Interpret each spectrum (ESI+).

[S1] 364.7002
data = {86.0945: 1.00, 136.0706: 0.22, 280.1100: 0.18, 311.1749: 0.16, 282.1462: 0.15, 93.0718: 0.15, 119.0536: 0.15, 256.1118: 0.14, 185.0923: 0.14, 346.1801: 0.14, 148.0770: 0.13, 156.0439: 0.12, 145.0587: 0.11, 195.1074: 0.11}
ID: Small ions: 145.0587 C5H9N2O3+, 86.0945 C5H12N+. Possible markers: 86.0945 (leucine or isoleucine immonium). Retention time: 234 s.

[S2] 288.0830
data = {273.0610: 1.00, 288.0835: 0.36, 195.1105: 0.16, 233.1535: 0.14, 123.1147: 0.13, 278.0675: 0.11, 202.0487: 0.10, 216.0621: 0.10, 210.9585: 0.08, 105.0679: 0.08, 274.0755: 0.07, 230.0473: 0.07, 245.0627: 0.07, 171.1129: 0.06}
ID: Formula candidates: C8H19NO8P+, score 0.10. Retention time: 251 s.

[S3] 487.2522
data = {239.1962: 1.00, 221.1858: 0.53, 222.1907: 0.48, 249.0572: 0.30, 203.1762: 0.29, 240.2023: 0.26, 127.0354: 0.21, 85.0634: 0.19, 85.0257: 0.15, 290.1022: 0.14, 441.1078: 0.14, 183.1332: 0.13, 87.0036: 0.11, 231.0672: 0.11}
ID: No annotation. Retention time: 279 s.

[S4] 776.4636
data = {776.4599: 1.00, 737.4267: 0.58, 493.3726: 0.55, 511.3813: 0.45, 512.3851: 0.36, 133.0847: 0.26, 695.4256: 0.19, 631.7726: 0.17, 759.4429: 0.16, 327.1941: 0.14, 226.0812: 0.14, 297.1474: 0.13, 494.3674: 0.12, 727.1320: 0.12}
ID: Unassigned. Retention time: 286 s.

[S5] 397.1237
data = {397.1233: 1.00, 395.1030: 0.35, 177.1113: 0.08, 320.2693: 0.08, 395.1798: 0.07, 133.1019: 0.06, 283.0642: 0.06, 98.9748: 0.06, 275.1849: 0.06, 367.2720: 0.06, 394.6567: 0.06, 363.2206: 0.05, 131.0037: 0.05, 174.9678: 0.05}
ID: Ion formula probably C20H22NaO7+. This scan alone may not settle the call. Retention time: 296 s.

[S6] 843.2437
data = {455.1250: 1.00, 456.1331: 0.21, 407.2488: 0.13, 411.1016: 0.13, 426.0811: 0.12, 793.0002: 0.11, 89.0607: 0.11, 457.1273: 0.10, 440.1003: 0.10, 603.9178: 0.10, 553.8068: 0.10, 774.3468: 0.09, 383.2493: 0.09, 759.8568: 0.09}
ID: Small ions: 89.0607 C4H9O2+. Retention time: 332 s.

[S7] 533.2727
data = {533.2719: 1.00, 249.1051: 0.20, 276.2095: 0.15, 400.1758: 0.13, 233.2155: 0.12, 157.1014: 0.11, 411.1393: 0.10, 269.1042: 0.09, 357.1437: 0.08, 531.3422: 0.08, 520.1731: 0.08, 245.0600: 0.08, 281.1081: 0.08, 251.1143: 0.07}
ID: Small ions: 157.1014 C12H13+. Retention time: 333 s.

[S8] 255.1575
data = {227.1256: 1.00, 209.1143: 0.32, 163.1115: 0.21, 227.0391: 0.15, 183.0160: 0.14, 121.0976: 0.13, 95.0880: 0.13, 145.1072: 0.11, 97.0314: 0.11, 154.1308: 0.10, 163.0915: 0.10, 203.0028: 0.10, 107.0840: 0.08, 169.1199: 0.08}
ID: Ion formula probably C14H23O4+. This scan alone may not settle the call. Some main peaks are unassigned, so the spectrum may be mixed. Retention time: 336 s.

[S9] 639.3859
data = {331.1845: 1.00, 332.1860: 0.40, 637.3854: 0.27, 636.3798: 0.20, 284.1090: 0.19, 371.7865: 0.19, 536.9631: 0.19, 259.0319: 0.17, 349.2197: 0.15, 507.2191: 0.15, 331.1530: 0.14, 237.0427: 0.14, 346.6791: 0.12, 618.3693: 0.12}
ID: Ion formula probably C36H56NaO8+. Some main peaks are unassigned, so the spectrum may be mixed. Retention time: 389 s.

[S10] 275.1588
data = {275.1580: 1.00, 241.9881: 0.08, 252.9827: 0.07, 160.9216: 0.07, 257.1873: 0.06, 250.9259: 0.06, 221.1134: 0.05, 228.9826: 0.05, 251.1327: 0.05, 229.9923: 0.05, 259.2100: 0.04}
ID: Ion formula probably C15H24NaO3+. This ion alone may not settle the call. Retention time: 424 s.

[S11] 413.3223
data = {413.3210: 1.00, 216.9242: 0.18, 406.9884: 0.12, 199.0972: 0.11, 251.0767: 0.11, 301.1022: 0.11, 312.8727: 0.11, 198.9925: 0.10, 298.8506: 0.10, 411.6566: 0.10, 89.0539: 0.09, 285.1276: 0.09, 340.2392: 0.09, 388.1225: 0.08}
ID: Composition C22H46NaO5+; not identified further. This ion alone may not settle the call. Retention time: 578 s.

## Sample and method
Source: Citrus sinensis
Acquired on: maXis 4G
Sample metadata: material: leaf; extract: ethanol (100%)
Study: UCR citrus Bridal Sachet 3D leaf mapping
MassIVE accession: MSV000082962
